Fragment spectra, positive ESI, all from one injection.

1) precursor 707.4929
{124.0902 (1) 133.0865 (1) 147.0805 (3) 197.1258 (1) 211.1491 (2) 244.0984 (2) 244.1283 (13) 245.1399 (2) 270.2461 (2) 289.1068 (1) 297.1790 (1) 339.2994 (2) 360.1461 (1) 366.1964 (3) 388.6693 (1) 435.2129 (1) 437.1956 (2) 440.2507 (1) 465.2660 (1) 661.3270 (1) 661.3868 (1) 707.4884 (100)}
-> Tentative composition C35H72NaO12+. Another ion of the same compound would help confirm this. Estimated probability 0.61. Observed at 9.3 min.
Peaks: 133.0865 = C6H13O3+; 147.0805 = C10H11O+; 437.1956 = C17H34NaO11+; 465.2660 = C20H42NaO10+; 707.4884 = precursor

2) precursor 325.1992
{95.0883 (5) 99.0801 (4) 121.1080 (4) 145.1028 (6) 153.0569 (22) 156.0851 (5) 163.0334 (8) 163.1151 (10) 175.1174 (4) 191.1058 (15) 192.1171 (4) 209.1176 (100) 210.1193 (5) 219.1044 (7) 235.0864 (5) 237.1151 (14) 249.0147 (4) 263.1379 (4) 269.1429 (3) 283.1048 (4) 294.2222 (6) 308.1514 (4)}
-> Ion C18H29O5+, likely [M+H]+ of C18H28O5; structure open. This scan alone may not settle the call. Estimated probability 0.77. Observed at 8.1 min.
Peaks: 191.1058 = C12H15O2+ loss of C6H14O3; 209.1176 = C12H17O3+ loss of C6H12O2

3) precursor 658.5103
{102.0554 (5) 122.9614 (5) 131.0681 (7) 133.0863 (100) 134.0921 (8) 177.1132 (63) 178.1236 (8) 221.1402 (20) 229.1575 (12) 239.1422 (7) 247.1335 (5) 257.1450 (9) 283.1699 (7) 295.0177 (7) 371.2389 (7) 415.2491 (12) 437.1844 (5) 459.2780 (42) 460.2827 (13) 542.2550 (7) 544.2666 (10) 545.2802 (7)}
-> Tentative composition C33H72NO11+. This scan alone may not settle the call. Estimated probability 0.72. Observed at 9.4 min.
Peaks: 133.0863 = C6H13O3+; 177.1132 = C11H15NO+•; 221.1402 = C13H19NO2+•; 229.1575 = C16H21O+; 239.1422 = C17H19O+; 247.1335 = C15H19O3+; 283.1699 = C19H23O2+; 459.2780 = C20H43O11+ loss of C13H29N

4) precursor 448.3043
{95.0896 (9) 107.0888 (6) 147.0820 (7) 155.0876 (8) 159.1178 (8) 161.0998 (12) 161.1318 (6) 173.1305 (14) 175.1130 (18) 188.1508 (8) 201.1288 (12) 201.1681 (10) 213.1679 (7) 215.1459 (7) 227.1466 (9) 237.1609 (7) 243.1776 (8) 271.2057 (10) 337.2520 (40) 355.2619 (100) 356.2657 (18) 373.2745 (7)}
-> The ion is C26H42NO5+. Likely class: Steroids and steroid derivatives. This scan alone may not settle the call. Estimated probability 0.95. Observed at 7.7 min.
Peaks: 161.1318 = C12H17+; 271.2057 = C19H27O+ loss of C7H15NO4; 337.2520 = C24H33O+ loss of C2H9NO4; 355.2619 = C24H35O2+ loss of C2H7NO3; 373.2745 = C24H37O3+ loss of C2H5NO2

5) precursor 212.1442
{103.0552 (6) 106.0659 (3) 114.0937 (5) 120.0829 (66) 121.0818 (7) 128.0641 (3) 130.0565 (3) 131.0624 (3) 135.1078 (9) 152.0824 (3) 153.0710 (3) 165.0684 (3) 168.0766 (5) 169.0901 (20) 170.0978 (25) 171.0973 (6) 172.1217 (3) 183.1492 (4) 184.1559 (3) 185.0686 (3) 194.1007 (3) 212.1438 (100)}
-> The ion is C15H18N+. This scan alone may not settle the call. Observed at 8.8 min.

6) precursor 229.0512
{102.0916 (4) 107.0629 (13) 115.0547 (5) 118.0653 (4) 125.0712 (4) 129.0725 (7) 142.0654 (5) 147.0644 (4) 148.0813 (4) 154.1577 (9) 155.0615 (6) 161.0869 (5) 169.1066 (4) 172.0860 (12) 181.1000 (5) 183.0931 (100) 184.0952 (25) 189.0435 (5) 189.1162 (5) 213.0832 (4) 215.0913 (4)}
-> By mass alone: 142.0654 C10H8N+, 115.0547 C9H7+. Formula: undetermined. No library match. Observed at 9.1 min.

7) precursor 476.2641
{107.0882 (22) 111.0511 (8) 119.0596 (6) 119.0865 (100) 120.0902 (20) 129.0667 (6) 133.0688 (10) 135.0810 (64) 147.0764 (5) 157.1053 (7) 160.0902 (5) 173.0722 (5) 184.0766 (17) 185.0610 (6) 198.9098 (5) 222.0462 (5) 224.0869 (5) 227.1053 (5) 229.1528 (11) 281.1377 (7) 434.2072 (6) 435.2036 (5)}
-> By mass alone: 135.0810 C9H11O+, 119.0596 C7H7N2+. Formula: undetermined. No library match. Observed at 7.6 min.

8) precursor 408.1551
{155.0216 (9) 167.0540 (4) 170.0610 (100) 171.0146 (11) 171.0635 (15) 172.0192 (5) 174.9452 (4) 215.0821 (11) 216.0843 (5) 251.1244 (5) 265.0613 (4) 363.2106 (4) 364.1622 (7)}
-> Ion C22H22N3O5+, likely [M+H]+ of C22H21N3O5; structure open. Observed at 8.4 min.

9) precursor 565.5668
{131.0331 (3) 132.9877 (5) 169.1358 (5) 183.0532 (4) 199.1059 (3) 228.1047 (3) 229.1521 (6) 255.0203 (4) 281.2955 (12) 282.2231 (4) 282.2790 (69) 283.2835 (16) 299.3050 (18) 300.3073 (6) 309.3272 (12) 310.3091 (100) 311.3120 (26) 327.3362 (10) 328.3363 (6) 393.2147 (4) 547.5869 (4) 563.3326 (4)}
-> [M+H]+ of C36H72N2O2; a weak lead is N-[2-(hexadecanoylamino)ethyl]octadecanamide, CCCCCCCCCCCCCCCCCC(=O)NCCNC(=O)CCCCCCCCCCCCCCC or something close to it. This scan alone may not settle the call. Estimated probability 0.69. Observed at 9.0 min.
Peaks: 281.2955 = C18H37N2+; 282.2790 = C18H36NO+; 299.3050 = C18H39N2O+; 309.3272 = C20H41N2+; 310.3091 = C20H40NO+; 327.3362 = C20H43N2O+
Possible structures for C36H72N2O2 [M+H]+ (probability): N-[2-(hexadecanoylamino)ethyl]octadecanamide, CCCCCCCCCCCCCCCCCC(=O)NCCNC(=O)CCCCCCCCCCCCCCC 0.69; none of these 0.31

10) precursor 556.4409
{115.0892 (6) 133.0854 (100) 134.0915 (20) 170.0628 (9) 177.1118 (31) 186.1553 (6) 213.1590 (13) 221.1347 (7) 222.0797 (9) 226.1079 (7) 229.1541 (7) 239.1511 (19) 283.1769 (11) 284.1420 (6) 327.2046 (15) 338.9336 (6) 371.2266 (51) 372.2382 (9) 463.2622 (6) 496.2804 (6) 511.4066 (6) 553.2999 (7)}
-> Ion C28H62NO9+, likely [M+NH4]+ of C28H58O9; structure open. This scan alone may not settle the call. Estimated probability 0.85. Observed at 9.1 min.
Peaks: 133.0854 = C6H13O3+; 177.1118 = C8H17O4+; 226.1079 = C11H16NO4+; 239.1511 = C13H21NO3+•; 283.1769 = C15H25NO4+•; 371.2266 = C16H35O9+ loss of C12H27N
Possible structures for C28H58O9 [M+NH4]+ (probability): Octaethylene glycol monododecyl ether, CCCCCCCCCCCCOCCOCCOCCOCCOCCOCCOCCOCCO 0.38; none of these 0.62

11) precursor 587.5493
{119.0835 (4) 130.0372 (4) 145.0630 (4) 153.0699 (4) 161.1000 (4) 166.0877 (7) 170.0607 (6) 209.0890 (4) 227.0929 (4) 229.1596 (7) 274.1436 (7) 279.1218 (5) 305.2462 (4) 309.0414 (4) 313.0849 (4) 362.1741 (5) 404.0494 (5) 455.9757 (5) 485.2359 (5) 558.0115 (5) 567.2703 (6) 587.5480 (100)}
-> Tentative composition C36H72N2NaO2+. Another ion of the same compound would help confirm this. Observed at 8.8 min.

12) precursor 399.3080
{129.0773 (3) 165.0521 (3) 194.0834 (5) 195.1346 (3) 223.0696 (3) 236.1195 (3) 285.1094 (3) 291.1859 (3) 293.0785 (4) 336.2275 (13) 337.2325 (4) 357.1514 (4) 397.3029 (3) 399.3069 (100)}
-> Tentative composition C21H44NaO5+. Another ion of the same compound would help confirm this. Observed at 9.3 min.

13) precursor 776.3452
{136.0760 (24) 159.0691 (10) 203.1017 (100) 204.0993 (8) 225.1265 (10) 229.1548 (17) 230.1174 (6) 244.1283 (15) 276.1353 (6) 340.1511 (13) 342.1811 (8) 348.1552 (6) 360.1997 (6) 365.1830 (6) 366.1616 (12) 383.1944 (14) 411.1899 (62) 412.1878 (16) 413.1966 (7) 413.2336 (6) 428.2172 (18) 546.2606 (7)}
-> Ion C35H50N7O13+, likely [M+H]+ of C35H49N7O13; structure open. Likely class: Polypeptides. Estimated probability 0.83. Observed at 7.7 min.
Peaks: 136.0760 = C8H10NO+; 203.1017 = C8H15N2O4+; 204.0993 = C8H10N7+; 225.1265 = C16H17O+; 229.1548 = C11H21N2O3+; 230.1174 = C14H16NO2+; 342.1811 = C19H24N3O3+; 366.1616 = C12H24N5O8+

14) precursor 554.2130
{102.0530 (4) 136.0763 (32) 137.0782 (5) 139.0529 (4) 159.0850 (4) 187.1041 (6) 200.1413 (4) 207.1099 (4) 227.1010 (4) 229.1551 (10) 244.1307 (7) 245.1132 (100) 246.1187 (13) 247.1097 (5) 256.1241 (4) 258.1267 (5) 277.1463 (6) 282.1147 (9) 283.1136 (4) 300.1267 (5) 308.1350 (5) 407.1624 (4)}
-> Tentative composition C28H32N3O9+. This scan alone may not settle the call. Estimated probability 0.73. Observed at 7.1 min.
Peaks: 229.1551 = C11H21N2O3+; 245.1132 = C10H17N2O5+; 258.1267 = C19H16N+; 283.1136 = C9H19N2O8+; 300.1267 = C10H22NO9+

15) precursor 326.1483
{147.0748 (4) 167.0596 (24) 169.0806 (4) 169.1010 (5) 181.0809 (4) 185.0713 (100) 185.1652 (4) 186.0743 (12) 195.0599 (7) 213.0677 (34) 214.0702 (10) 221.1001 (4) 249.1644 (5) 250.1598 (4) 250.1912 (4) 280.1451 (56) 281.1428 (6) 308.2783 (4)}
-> Ion C18H20N3O3+, likely [M+H]+ of C18H19N3O3; structure open. This scan alone may not settle the call. Estimated probability 0.90. Observed at 8.9 min.
Peaks: 167.0596 = C11H7N2+ loss of C7H13NO3; 169.1010 = C13H13+ loss of C5H7N3O3; 185.0713 = C11H9N2O+ loss of C7H11NO2; 280.1451 = C17H18N3O+ loss of CH2O2
Possible structures for C18H19N3O3 [M+H]+ (probability): CCC(C)C(NC(=O)c1cc2c(cn1)[nH]c1ccccc12)C(=O)O 0.10; CCC(C)C(NC(=O)c1nccc2c1[nH]c1ccccc12)C(=O)O (in silico) 0.09; CC(C)CC(NC(=O)c1cc2c(cn1)[nH]c1ccccc12)C(=O)O 0.04; none of these 0.77

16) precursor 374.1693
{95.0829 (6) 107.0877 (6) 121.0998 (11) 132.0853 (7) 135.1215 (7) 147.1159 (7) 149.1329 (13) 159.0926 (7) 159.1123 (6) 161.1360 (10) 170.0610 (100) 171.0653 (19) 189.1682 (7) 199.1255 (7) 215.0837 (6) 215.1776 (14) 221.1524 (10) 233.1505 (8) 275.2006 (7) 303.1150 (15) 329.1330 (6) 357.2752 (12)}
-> By mass alone: 149.1329 C11H17+, 147.1159 C11H15+. Formula: undetermined. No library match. Observed at 7.4 min.

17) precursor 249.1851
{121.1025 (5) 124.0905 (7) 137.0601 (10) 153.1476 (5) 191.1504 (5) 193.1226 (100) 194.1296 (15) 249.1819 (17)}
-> Likely 3',5'-Bis(tert-butyl)-4'-hydroxyacetophenone, CC(=O)c1cc(C(C)(C)C)c(O)c(C(C)(C)C)c1 (C16H24O2, [M+H]+). Estimated probability 0.85. Observed at 8.4 min.
Peaks: 137.0601 = C8H9O2+ loss of C8H16; 193.1226 = C12H17O2+ loss of C4H8; 194.1296 = C12H18O2+•; 249.1819 = precursor
Possible structures for C16H24O2 [M+H]+ (probability): 3',5'-Bis(tert-butyl)-4'-hydroxyacetophenone, CC(=O)c1cc(C(C)(C)C)c(O)c(C(C)(C)C)c1 0.85; 1-(3,5-dibutyl-4-hydroxyphenyl)ethanone, CCCCc1cc(C(C)=O)cc(CCCC)c1O 0.04; none of these 0.11

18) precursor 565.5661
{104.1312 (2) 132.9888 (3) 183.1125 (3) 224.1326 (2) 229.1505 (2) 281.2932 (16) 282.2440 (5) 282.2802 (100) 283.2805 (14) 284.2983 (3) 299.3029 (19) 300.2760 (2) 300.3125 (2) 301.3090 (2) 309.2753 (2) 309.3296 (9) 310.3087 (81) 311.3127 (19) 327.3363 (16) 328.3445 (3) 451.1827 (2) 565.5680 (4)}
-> The ion is C36H73N2O2+. This scan alone may not settle the call. Observed at 9.4 min.

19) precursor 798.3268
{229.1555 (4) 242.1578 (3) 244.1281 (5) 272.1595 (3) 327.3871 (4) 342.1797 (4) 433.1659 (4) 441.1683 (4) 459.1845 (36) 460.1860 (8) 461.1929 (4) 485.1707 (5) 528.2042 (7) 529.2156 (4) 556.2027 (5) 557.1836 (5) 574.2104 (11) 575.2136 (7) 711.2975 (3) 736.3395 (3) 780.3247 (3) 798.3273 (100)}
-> Ion C35H49N7NaO13+, likely [M+Na]+ of C35H49N7O13; structure open. Likely class: Polypeptides. Another ion of the same compound would help confirm this. Estimated probability 0.87. Observed at 7.8 min.
Peaks: 229.1555 = C14H22NaO+; 798.3273 = precursor

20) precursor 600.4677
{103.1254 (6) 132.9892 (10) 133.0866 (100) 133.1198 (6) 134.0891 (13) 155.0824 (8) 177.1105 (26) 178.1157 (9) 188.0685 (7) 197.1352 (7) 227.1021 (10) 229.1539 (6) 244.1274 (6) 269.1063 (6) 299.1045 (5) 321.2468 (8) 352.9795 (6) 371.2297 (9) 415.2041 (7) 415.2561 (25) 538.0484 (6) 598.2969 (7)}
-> The ion is C30H66NO10+. This scan alone may not settle the call. Observed at 9.1 min.

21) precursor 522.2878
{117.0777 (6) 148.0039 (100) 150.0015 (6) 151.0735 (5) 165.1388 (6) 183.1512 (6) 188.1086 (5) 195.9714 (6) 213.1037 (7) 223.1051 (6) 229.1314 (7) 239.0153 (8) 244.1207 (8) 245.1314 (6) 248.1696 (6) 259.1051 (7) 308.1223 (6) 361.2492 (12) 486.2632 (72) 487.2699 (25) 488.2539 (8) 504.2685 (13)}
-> Tentative composition C26H45NNaO6S+. Likely class: Steroids and steroid derivatives. Estimated probability 0.87. Observed at 8.1 min.
Peaks: 148.0039 = C2H7NNaO3S+; 151.0735 = C7H12NaO2+; 188.1086 = C9H18NOS+
Possible structures for C26H45NO6S [M+Na]+ (probability): Taurodeoxycholic acid, CC(CCC(=O)NCCS(=O)(=O)O)C1CCC2C3CCC4CC(O)CCC4(C)C3CC(O)C12C 0.10; none of these 0.90

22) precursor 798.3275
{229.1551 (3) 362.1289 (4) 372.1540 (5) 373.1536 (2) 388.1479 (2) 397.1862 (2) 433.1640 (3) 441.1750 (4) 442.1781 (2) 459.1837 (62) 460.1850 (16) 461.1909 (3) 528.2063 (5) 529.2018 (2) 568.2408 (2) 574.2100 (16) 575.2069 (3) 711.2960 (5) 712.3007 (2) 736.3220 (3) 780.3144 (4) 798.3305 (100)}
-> Tentative composition C35H49N7NaO13+. Another ion of the same compound would help confirm this. Estimated probability 0.65. Observed at 7.1 min.
Peaks: 780.3144 = C35H47N7NaO12+ loss of H2O; 798.3305 = precursor

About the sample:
Source: Cutibacterium acnes
Mass spectrometer: maXis
Preparation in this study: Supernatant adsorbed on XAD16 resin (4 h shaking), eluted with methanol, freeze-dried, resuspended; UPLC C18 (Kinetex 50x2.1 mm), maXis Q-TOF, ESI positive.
Strain: KPA171202
Setting: anaerobic culture
Treatment: monoculture
Medium: BHI liquid medium
Material: culture supernatant XAD16 extract
Method: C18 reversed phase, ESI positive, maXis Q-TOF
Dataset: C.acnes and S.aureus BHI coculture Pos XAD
